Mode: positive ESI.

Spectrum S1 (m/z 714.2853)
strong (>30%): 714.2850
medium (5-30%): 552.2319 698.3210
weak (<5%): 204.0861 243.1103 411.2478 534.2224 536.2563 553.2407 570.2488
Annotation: Precursor loses C6H10O5 to 552.2319, C6H12O6 to 534.2224. RT = 4.1 min

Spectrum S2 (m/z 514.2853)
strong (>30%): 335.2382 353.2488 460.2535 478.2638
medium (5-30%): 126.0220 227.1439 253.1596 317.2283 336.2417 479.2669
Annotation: Likely 7-oxo-taurodeoxycholate, CC(CCC(=O)NCCS(=O)(=O)O)C1CCC2C3C(=O)CC4CC(O)CCC4(C)C3CC(O)C12C (C26H43NO7S, [M+H]+). Class: Steroids and steroid derivatives. RT = 4.2 min.
Structure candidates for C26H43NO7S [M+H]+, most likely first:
- 7-oxo-taurodeoxycholate, CC(CCC(=O)NCCS(=O)(=O)O)C1CCC2C3C(=O)CC4CC(O)CCC4(C)C3CC(O)C12C: 0.70
- something else: 0.30
Fragment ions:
- m/z 126.0220 C2H8NO3S+
- m/z 227.1439 C16H19O+
- m/z 253.1596 C18H21O+
- m/z 460.2535 C26H38NO4S+
- m/z 478.2638 C26H40NO5S+

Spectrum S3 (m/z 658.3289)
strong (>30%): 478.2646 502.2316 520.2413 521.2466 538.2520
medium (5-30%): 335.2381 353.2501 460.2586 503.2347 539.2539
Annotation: C32H52NO11S+; most likely C32H51NO11S as [M+H]+. No structure assigned. This scan alone may not settle the call. RT = 4.3 min.
Structure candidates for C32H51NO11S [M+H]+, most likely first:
- CC(CCC(=O)NCCS(=O)(=O)O)C1CCC2C3C(OC4OC(CO)C(O)C(O)C4O)CC4=CC(=O)CCC4(C)C3CCC12C (in silico): 0.12
- something else: 0.88
Fragment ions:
- m/z 538.2520 C27H40NO8S+

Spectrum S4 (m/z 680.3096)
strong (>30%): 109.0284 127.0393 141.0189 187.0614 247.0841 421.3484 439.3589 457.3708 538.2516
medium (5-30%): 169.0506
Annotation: C32H51NNaO11S+; most likely C32H51NO11S as [M+Na]+. No structure assigned. This ion alone may not settle the call. RT = 4.3 min.
Fragment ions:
- m/z 109.0284 C6H5O2+
- m/z 127.0393 C6H7O3+
- m/z 141.0189 C6H5O4+
- m/z 169.0506 C8H9O4+
- m/z 187.0614 C8H11O5+
- m/z 457.3708 C30H49O3+
- m/z 538.2516 C27H40NO8S+

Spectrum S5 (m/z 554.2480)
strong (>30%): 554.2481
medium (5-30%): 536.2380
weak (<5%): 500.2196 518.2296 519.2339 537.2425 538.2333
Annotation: Precursor loses H2O to 536.2380, 2 H2O to 518.2296. Formula candidates: C27H37N3NaO8+ (100% of fragment height). RT = 4.5 min

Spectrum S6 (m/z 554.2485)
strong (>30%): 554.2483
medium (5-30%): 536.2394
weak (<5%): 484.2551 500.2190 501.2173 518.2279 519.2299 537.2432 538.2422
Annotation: Precursor loses H2O to 536.2394, 2 H2O to 518.2279, 3 H2O to 500.2190. Formula candidates: C34H37NO4P+ (90% of fragment height); C36H32N3O3+ (90% of fragment height). If right, neutral C34H36NO4P, [M+H]+. Assuming C34H37NO4P+: fragments: 536.2394 C34H35NO3P+, 501.2173 C31H34O4P+. RT = 4.5 min

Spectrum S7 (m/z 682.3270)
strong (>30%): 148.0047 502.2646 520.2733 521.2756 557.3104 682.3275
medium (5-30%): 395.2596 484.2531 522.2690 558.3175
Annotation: C32H53NNaO11S+; most likely C32H53NO11S as [M+Na]+. No structure assigned. Class: Steroids and steroid derivatives. RT = 4.5 min.
Structure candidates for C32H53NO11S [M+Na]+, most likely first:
- CC(CCC(=O)NCCS(=O)(=O)O)C1CCC2C3C(=O)CC4CC(OC5OC(CO)C(O)C(O)C5O)CCC4(C)C3CCC12C (in silico): 0.14
- CC(CCC(=O)NCCS(=O)(=O)O)C1CCC2C3C(OC4OC(CO)C(O)C(O)C4O)CC4CC(=O)CCC4(C)C3CCC12C (in silico): 0.04
- something else: 0.82

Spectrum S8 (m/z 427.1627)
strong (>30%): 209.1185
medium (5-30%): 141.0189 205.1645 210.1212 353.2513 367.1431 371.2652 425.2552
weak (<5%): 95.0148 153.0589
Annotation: Best ion formula, uncertain: C20H27O10+. This scan alone may not settle the call. RT = 4.7 min.
Fragment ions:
- m/z 141.0189 C6H5O4+
- m/z 209.1185 C12H17O3+

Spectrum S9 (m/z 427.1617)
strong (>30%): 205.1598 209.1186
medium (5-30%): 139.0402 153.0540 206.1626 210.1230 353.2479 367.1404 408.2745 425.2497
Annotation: Composition C20H27O10+; not identified further. This scan alone may not settle the call. RT = 4.7 min.
Fragment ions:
- m/z 139.0402 C7H7O3+
- m/z 153.0540 C8H9O3+
- m/z 205.1598 C14H21O+
- m/z 209.1186 C12H17O3+
- m/z 367.1404 C18H23O8+

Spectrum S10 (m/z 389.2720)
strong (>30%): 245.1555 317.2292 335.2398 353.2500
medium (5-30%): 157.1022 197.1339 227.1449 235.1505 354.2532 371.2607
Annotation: Composition C24H37O4+; not identified further. Class: Steroids and steroid derivatives. This scan alone may not settle the call. RT = 4.9 min.
Fragment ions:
- m/z 157.1022 C12H13+
- m/z 197.1339 C15H17+
- m/z 227.1449 C16H19O+
- m/z 245.1555 C16H21O2+
- m/z 317.2292 C24H29+
- m/z 335.2398 C24H31O+
- m/z 353.2500 C24H33O2+
- m/z 371.2607 C24H35O3+

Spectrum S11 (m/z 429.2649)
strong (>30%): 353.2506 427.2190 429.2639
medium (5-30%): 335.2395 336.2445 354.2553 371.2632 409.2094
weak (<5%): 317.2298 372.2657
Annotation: Composition C24H38NaO5+; not identified further. Class: Steroids and steroid derivatives. RT = 4.9 min.
Fragment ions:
- m/z 335.2395 C24H31O+
- m/z 353.2506 C24H33O2+
- m/z 429.2639 C24H38NaO5+ (precursor)

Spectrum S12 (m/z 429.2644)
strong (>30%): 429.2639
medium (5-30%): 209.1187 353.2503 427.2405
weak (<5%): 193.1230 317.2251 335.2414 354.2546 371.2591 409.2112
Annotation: C24H38NaO5+; most likely C24H38O5 as [M+Na]+. No structure assigned. This scan alone may not settle the call. RT = 4.9 min.
Structure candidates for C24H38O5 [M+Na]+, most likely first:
- 7-Ketodeoxycholic acid, CC(CCC(=O)O)C1CCC2C3C(=O)CC4CC(O)CCC4(C)C3CC(O)C12C: 0.30
- 3alpha,6beta,7beta-Trihydroxy-5beta-chol-22-en-24-oic Acid, CC(C=CC(=O)O)C1CCC2C3C(O)C(O)C4CC(O)CCC4(C)C3CCC12C: 0.09
- 3alpha,12beta-Dihydroxy-11-oxo-5beta-cholan-24-oic Acid, CC(CCC(=O)O)C1CCC2C3CCC4CC(O)CCC4(C)C3C(=O)C(O)C12C: 0.04
- CC(CCC(=O)O)C1CCC2C3C(O)CC4CC(O)CCC4(C)C3C(=O)CC12C: 0.04
- something else: 0.53
Fragment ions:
- m/z 193.1230 C12H17O2+
- m/z 209.1187 C12H17O3+
- m/z 353.2503 C24H33O2+
- m/z 429.2639 C24H38NaO5+ (precursor)

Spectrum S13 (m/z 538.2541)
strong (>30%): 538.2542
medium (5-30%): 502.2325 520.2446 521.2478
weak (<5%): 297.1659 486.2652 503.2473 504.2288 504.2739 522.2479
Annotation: Precursor loses H2O to 520.2446, 2 H2O to 502.2325. Formula candidates: C25H42NNaO8P+ (87% of fragment height). RT = 5.0 min

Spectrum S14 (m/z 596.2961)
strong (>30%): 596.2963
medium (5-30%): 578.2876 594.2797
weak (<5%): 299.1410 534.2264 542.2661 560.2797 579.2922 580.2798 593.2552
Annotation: Precursor loses H2O to 578.2876, 3 H2O to 542.2661. Formula candidates: C32H42N3O8+ (84% of fragment height). RT = 5.1 min

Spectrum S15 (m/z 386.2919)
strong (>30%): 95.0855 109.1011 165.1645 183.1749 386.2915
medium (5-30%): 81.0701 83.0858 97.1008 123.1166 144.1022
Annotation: C21H40NO5+; most likely C21H39NO5 as [M+H]+. No structure assigned. RT = 5.3 min.
Fragment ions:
- m/z 81.0701 C6H9+
- m/z 83.0858 C6H11+
- m/z 95.0855 C7H11+
- m/z 97.1008 C7H13+
- m/z 109.1011 C8H13+
- m/z 123.1166 C9H15+
- m/z 144.1022 C7H14NO2+
- m/z 165.1645 C12H21+
- m/z 183.1749 C12H23O+
- m/z 386.2915 C21H40NO5+ (precursor)

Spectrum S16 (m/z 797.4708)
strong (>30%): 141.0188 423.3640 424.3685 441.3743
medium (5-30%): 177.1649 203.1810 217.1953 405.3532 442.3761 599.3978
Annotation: [M+H]+ of C42H68O14; a weak lead is Soyasaponin III, CC1(C)CC(O)C2(C)CCC3(C)C(=CCC4C5(C)CCC(OC6OC(C(=O)O)C(O)C(O)C6OC6OC(CO)C(O)C(O)C6O)C(C)(CO)C5CCC43C)C2C1 or something close to it. Class: Prenol lipids. RT = 5.4 min.
Structure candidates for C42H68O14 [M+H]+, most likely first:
- Soyasaponin III, CC1(C)CC(O)C2(C)CCC3(C)C(=CCC4C5(C)CCC(OC6OC(C(=O)O)C(O)C(O)C6OC6OC(CO)C(O)C(O)C6O)C(C)(CO)C5CCC43C)C2C1: 0.69
- CC1(C)CC2C3=CCC4C5(C)CCC(OC6OC(C(=O)O)C(O)C(O)C6OC6OC(CO)C(O)C(O)C6O)C(C)(CO)C5CCC4(C)C3(C)CCC2(C)CC1O: 0.07
- something else: 0.24
Fragment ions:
- m/z 141.0188 C6H5O4+
- m/z 177.1649 C13H21+
- m/z 203.1810 C15H23+
- m/z 217.1953 C16H25+
- m/z 405.3532 C30H45+
- m/z 423.3640 C30H47O+
- m/z 441.3743 C30H49O2+

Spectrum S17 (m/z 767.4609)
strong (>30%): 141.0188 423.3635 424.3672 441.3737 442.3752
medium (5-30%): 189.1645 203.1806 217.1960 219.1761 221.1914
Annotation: [M+H]+ of C41H66O13; probably Soyasaponin IV, CC1(C)CC(O)C2(C)CCC3(C)C(=CCC4C5(C)CCC(OC6OC(C(=O)O)C(O)C(O)C6OC6OCC(O)C(O)C6O)C(C)(CO)C5CCC43C)C2C1 or a near isomer. RT = 5.5 min.
Structure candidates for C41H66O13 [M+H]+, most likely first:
- Soyasaponin IV, CC1(C)CC(O)C2(C)CCC3(C)C(=CCC4C5(C)CCC(OC6OC(C(=O)O)C(O)C(O)C6OC6OCC(O)C(O)C6O)C(C)(CO)C5CCC43C)C2C1: 0.31
- CC1(C)CC(O)C2(C)CCC3(C)C(=CCC4C5(C)CCC(OC6OC(C(=O)O)C(O)C(O)C6OC6OC(CO)C(O)C6O)C(C)(CO)C5CCC43C)C2C1: 0.05
- something else: 0.64
Fragment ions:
- m/z 141.0188 C6H5O4+
- m/z 189.1645 C14H21+
- m/z 203.1806 C15H23+
- m/z 217.1960 C16H25+
- m/z 219.1761 C15H23O+
- m/z 221.1914 C15H25O+
- m/z 423.3635 C30H47O+
- m/z 441.3737 C30H49O2+

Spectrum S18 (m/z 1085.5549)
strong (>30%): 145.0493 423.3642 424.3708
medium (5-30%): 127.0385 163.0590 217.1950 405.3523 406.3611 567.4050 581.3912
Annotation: [M+H]+ of C54H84O22; a weak lead is CC1=C(O)C(=O)CC(OC2CC(C)(C)CC3C4=CCC5C6(C)CCC(OC7OC(C(=O)O)C(O)C(O)C7OC7OC(CO)C(O)C(O)C7OC7OC(CO)C(O)C(O)C7O)C(C)(CO)C6CCC5(C)C4(C)CCC23C)O1 or something close to it. Class: Prenol lipids. RT = 5.5 min.
Structure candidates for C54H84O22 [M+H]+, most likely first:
- CC1=C(O)C(=O)CC(OC2CC(C)(C)CC3C4=CCC5C6(C)CCC(OC7OC(C(=O)O)C(O)C(O)C7OC7OC(CO)C(O)C(O)C7OC7OC(CO)C(O)C(O)C7O)C(C)(CO)C6CCC5(C)C4(C)CCC23C)O1: 0.68
- CC1=C(O)C(=O)CC(OC23CCC(C)(C)CC2C2=CCC4C5(C)CCC(OC6OC(C(=O)O)C(O)C(O)C6OC6OC(CO)C(O)C(O)C6OC6OC(CO)C(O)C(O)C6O)C(C)(CO)C5CCC4(C)C2(C)CC3C)O1: 0.07
- something else: 0.25
Fragment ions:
- m/z 127.0385 C6H7O3+
- m/z 145.0493 C6H9O4+
- m/z 163.0590 C6H11O5+
- m/z 217.1950 C16H25+
- m/z 405.3523 C30H45+
- m/z 423.3642 C30H47O+

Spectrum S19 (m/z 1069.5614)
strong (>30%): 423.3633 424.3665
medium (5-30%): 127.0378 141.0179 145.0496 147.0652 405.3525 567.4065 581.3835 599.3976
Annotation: [M+H]+ of C54H84O21; probably Soyasaponin bg, CC1=C(O)C(=O)CC(OC2CC(C)(C)CC3C4=CCC5C6(C)CCC(OC7OC(C(=O)O)C(O)C(O)C7OC7OC(CO)C(O)C(O)C7OC7OC(C)C(O)C(O)C7O)C(C)(CO)C6CCC5(C)C4(C)CCC23C)O1 or a near isomer. RT = 5.6 min.
Structure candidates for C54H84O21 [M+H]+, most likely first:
- Soyasaponin bg, CC1=C(O)C(=O)CC(OC2CC(C)(C)CC3C4=CCC5C6(C)CCC(OC7OC(C(=O)O)C(O)C(O)C7OC7OC(CO)C(O)C(O)C7OC7OC(C)C(O)C(O)C7O)C(C)(CO)C6CCC5(C)C4(C)CCC23C)O1: 0.72
- something else: 0.28
Fragment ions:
- m/z 127.0378 C6H7O3+
- m/z 141.0179 C6H5O4+
- m/z 145.0496 C6H9O4+
- m/z 147.0652 C6H11O4+
- m/z 405.3525 C30H45+
- m/z 423.3633 C30H47O+

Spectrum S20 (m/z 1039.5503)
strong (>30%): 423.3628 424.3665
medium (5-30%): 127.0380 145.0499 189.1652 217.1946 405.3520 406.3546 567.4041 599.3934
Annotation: [M+H]+ of C53H82O20; probably 3-Rha(1-2)Ara(1-2)GluA-22-DDMP Soyasaponenol B (NMR), CC1=C(O)C(=O)CC(OC2CC(C)(C)CC3C4=CCC5C6(C)CCC(OC7OC(C(=O)O)C(O)C(O)C7OC7OCC(O)C(O)C7OC7OC(C)C(O)C(O)C7O)C(C)(CO)C6CCC5(C)C4(C)CCC23C)O1 or a near isomer. Class: Organooxygen compounds. RT = 5.7 min.
Structure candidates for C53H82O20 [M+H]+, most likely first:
- 3-Rha(1-2)Ara(1-2)GluA-22-DDMP Soyasaponenol B (NMR), CC1=C(O)C(=O)CC(OC2CC(C)(C)CC3C4=CCC5C6(C)CCC(OC7OC(C(=O)O)C(O)C(O)C7OC7OCC(O)C(O)C7OC7OC(C)C(O)C(O)C7O)C(C)(CO)C6CCC5(C)C4(C)CCC23C)O1: 0.80
- something else: 0.20
Fragment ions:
- m/z 127.0380 C6H7O3+
- m/z 145.0499 C6H9O4+
- m/z 189.1652 C14H21+
- m/z 217.1946 C16H25+
- m/z 405.3520 C30H45+
- m/z 423.3628 C30H47O+
- m/z 599.3934 C36H55O7+

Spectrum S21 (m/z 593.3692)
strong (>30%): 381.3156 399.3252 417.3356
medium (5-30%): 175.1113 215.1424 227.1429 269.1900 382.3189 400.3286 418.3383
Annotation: C33H53O9+; most likely C33H52O9 as [M+H]+. No structure assigned. RT = 5.9 min.
Fragment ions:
- m/z 175.1113 C12H15O+
- m/z 215.1424 C15H19O+
- m/z 227.1429 C16H19O+
- m/z 269.1900 C19H25O+
- m/z 381.3156 C27H41O+
- m/z 399.3252 C27H43O2+
- m/z 417.3356 C27H45O3+

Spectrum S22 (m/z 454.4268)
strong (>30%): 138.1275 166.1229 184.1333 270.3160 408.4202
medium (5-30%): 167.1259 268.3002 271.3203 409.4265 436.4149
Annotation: [M+H]+ of C28H55NO3; a weak lead is 10-(octadecylamino)-10-oxodecanoic acid, CCCCCCCCCCCCCCCCCCNC(=O)CCCCCCCCC(=O)O or something close to it. Class: Fatty Acyls. RT = 9.2 min.
Structure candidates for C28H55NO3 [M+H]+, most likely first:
- 10-(octadecylamino)-10-oxodecanoic acid, CCCCCCCCCCCCCCCCCCNC(=O)CCCCCCCCC(=O)O: 0.69
- something else: 0.31
Fragment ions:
- m/z 138.1275 C9H16N+
- m/z 166.1229 C10H16NO+
- m/z 184.1333 C10H18NO2+
- m/z 268.3002 C18H38N+
- m/z 270.3160 C18H40N+
- m/z 408.4202 C27H54NO+
- m/z 436.4149 C28H54NO2+

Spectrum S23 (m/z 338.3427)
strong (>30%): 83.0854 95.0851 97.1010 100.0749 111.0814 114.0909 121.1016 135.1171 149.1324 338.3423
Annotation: C22H44NO+; most likely C22H43NO as [M+H]+. No structure assigned. Class: Fatty Acyls. RT = 9.2 min.
Fragment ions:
- m/z 83.0854 C6H11+
- m/z 95.0851 C7H11+
- m/z 97.1010 C7H13+
- m/z 100.0749 C5H10NO+
- m/z 111.0814 C7H11O+
- m/z 114.0909 C6H12NO+
- m/z 121.1016 C9H13+
- m/z 135.1171 C10H15+
- m/z 149.1324 C11H17+
- m/z 338.3423 C22H44NO+ (precursor)

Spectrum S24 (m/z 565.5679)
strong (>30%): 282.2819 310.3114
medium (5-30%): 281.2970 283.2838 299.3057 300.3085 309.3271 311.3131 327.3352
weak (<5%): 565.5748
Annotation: [M+H]+ of C36H72N2O2; probably N-[2-(hexadecanoylamino)ethyl]octadecanamide, CCCCCCCCCCCCCCCCCC(=O)NCCNC(=O)CCCCCCCCCCCCCCC or a near isomer. Class: Fatty Acyls. RT = 9.6 min.
Structure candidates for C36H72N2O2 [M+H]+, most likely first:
- N-[2-(hexadecanoylamino)ethyl]octadecanamide, CCCCCCCCCCCCCCCCCC(=O)NCCNC(=O)CCCCCCCCCCCCCCC: 0.73
- something else: 0.27
Fragment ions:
- m/z 281.2970 C18H37N2+
- m/z 282.2819 C18H36NO+
- m/z 299.3057 C18H39N2O+
- m/z 309.3271 C20H41N2+
- m/z 310.3114 C20H40NO+
- m/z 327.3352 C20H43N2O+

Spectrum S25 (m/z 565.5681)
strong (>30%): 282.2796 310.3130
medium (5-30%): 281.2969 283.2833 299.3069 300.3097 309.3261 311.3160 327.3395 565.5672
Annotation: [M+H]+ of C36H72N2O2; probably N-[2-(hexadecanoylamino)ethyl]octadecanamide, CCCCCCCCCCCCCCCCCC(=O)NCCNC(=O)CCCCCCCCCCCCCCC or a near isomer. Class: Fatty Acyls. RT = 9.6 min.
Structure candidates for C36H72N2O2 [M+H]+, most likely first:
- N-[2-(hexadecanoylamino)ethyl]octadecanamide, CCCCCCCCCCCCCCCCCC(=O)NCCNC(=O)CCCCCCCCCCCCCCC: 0.73
- something else: 0.27
Fragment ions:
- m/z 281.2969 C18H37N2+
- m/z 282.2796 C18H36NO+
- m/z 299.3069 C18H39N2O+
- m/z 309.3261 C20H41N2+
- m/z 310.3130 C20H40NO+
- m/z 327.3395 C20H43N2O+
- m/z 565.5672 C36H73N2O2+ (precursor)

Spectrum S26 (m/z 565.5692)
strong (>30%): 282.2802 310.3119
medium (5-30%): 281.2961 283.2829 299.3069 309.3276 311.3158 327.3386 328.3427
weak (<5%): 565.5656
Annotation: [M+H]+ of C36H72N2O2; probably N-[2-(hexadecanoylamino)ethyl]octadecanamide, CCCCCCCCCCCCCCCCCC(=O)NCCNC(=O)CCCCCCCCCCCCCCC or a near isomer. Class: Fatty Acyls. RT = 9.6 min.
Structure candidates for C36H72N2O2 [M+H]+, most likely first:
- N-[2-(hexadecanoylamino)ethyl]octadecanamide, CCCCCCCCCCCCCCCCCC(=O)NCCNC(=O)CCCCCCCCCCCCCCC: 0.73
- something else: 0.27
Fragment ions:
- m/z 281.2961 C18H37N2+
- m/z 282.2802 C18H36NO+
- m/z 299.3069 C18H39N2O+
- m/z 309.3276 C20H41N2+
- m/z 310.3119 C20H40NO+
- m/z 327.3386 C20H43N2O+
- m/z 565.5656 C36H73N2O2+ (precursor)

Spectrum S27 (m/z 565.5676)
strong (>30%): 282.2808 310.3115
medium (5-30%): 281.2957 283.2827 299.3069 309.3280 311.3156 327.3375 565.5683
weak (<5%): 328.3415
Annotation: [M+H]+ of C36H72N2O2; probably N-[2-(hexadecanoylamino)ethyl]octadecanamide, CCCCCCCCCCCCCCCCCC(=O)NCCNC(=O)CCCCCCCCCCCCCCC or a near isomer. Class: Fatty Acyls. RT = 9.7 min.
Structure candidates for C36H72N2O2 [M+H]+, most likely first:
- N-[2-(hexadecanoylamino)ethyl]octadecanamide, CCCCCCCCCCCCCCCCCC(=O)NCCNC(=O)CCCCCCCCCCCCCCC: 0.73
- something else: 0.27
Fragment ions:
- m/z 281.2957 C18H37N2+
- m/z 282.2808 C18H36NO+
- m/z 299.3069 C18H39N2O+
- m/z 309.3280 C20H41N2+
- m/z 310.3115 C20H40NO+
- m/z 327.3375 C20H43N2O+
- m/z 565.5683 C36H73N2O2+ (precursor)

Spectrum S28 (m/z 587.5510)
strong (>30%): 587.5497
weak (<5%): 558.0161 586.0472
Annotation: Composition C36H72N2NaO2+; not identified further. This ion alone may not settle the call. RT = 9.7 min

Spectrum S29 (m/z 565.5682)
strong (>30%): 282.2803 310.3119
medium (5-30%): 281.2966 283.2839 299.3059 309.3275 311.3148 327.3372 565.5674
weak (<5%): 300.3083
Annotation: [M+H]+ of C36H72N2O2; probably N-[2-(hexadecanoylamino)ethyl]octadecanamide, CCCCCCCCCCCCCCCCCC(=O)NCCNC(=O)CCCCCCCCCCCCCCC or a near isomer. Class: Fatty Acyls. RT = 9.7 min.
Structure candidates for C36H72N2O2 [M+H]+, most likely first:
- N-[2-(hexadecanoylamino)ethyl]octadecanamide, CCCCCCCCCCCCCCCCCC(=O)NCCNC(=O)CCCCCCCCCCCCCCC: 0.73
- something else: 0.27
Fragment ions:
- m/z 281.2966 C18H37N2+
- m/z 282.2803 C18H36NO+
- m/z 299.3059 C18H39N2O+
- m/z 309.3275 C20H41N2+
- m/z 310.3119 C20H40NO+
- m/z 327.3372 C20H43N2O+
- m/z 565.5674 C36H73N2O2+ (precursor)

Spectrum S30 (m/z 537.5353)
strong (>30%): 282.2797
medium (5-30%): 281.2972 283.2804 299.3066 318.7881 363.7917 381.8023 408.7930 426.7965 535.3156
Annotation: [M+H]+ of C34H68N2O2; a weak lead is N-[2-(hexadecanoylamino)ethyl]hexadecanamide, CCCCCCCCCCCCCCCC(=O)NCCNC(=O)CCCCCCCCCCCCCCC or something close to it. RT = 10.1 min.
Structure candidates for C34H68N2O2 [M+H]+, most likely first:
- N-[2-(hexadecanoylamino)ethyl]hexadecanamide, CCCCCCCCCCCCCCCC(=O)NCCNC(=O)CCCCCCCCCCCCCCC: 0.41
- something else: 0.59
Fragment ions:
- m/z 281.2972 C18H37N2+
- m/z 282.2797 C18H36NO+
- m/z 299.3066 C18H39N2O+

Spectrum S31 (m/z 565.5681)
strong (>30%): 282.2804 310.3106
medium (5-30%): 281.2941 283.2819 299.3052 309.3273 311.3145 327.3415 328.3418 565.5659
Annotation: [M+H]+ of C36H72N2O2; probably N-[2-(hexadecanoylamino)ethyl]octadecanamide, CCCCCCCCCCCCCCCCCC(=O)NCCNC(=O)CCCCCCCCCCCCCCC or a near isomer. Class: Fatty Acyls. RT = 10.2 min.
Structure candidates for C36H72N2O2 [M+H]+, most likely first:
- N-[2-(hexadecanoylamino)ethyl]octadecanamide, CCCCCCCCCCCCCCCCCC(=O)NCCNC(=O)CCCCCCCCCCCCCCC: 0.73
- something else: 0.27
Fragment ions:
- m/z 281.2941 C18H37N2+
- m/z 282.2804 C18H36NO+
- m/z 299.3052 C18H39N2O+
- m/z 309.3273 C20H41N2+
- m/z 310.3106 C20H40NO+
- m/z 565.5659 C36H73N2O2+ (precursor)

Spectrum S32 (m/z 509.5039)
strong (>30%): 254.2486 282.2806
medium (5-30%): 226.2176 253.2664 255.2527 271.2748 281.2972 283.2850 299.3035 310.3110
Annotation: [M+H]+ of C32H64N2O2; a weak lead is N-[2-(tetradecanoylamino)ethyl]hexadecanamide, CCCCCCCCCCCCCCCC(=O)NCCNC(=O)CCCCCCCCCCCCC or something close to it. Class: Fatty Acyls. RT = 10.6 min.
Structure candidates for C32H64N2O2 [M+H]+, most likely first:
- N-[2-(tetradecanoylamino)ethyl]hexadecanamide, CCCCCCCCCCCCCCCC(=O)NCCNC(=O)CCCCCCCCCCCCC: 0.50
- something else: 0.50
Fragment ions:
- m/z 226.2176 C14H28NO+
- m/z 253.2664 C16H33N2+
- m/z 254.2486 C16H32NO+
- m/z 271.2748 C16H35N2O+
- m/z 281.2972 C18H37N2+
- m/z 282.2806 C18H36NO+
- m/z 310.3110 C20H40NO+

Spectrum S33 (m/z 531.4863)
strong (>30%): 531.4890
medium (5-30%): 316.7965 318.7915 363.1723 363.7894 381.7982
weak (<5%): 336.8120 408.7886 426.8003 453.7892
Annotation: Composition C32H64N2NaO2+; not identified further. This ion alone may not settle the call. RT = 10.6 min

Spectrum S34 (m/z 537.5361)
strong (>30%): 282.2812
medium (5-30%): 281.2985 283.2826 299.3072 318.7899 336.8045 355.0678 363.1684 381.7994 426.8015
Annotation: [M+H]+ of C34H68N2O2; a weak lead is N-[2-(hexadecanoylamino)ethyl]hexadecanamide, CCCCCCCCCCCCCCCC(=O)NCCNC(=O)CCCCCCCCCCCCCCC or something close to it. Class: Fatty Acyls. RT = 10.7 min.
Structure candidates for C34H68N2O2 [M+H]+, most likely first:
- N-[2-(hexadecanoylamino)ethyl]hexadecanamide, CCCCCCCCCCCCCCCC(=O)NCCNC(=O)CCCCCCCCCCCCCCC: 0.63
- something else: 0.37
Fragment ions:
- m/z 282.2812 C18H36NO+
- m/z 299.3072 C18H39N2O+

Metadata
Organism or sample type: Acinonyx jubatus
MS platform: maXis
Preparation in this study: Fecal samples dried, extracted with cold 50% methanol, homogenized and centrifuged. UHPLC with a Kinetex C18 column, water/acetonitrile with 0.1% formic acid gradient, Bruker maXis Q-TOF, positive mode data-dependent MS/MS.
Run details: material: feces; extract: 50% methanol; method: C18 UHPLC, maXis Q-TOF, positive mode; treatment: diet transition phase 2
Title: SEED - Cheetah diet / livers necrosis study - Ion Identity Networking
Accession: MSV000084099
